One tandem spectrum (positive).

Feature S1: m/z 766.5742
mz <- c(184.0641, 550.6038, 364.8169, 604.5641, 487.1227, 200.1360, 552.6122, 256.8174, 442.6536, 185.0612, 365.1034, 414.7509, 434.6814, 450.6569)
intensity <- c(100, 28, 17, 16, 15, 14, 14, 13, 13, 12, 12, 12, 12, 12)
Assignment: A weak lead: PC 36:3, C44H82NO8P, [M+H-H2O]+. tR 489 s.

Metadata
Organism listed for the study: Porites
Acquired on: maXis
Sample: method: maXis QTOF
Data set: Coral Interface Metabolomics
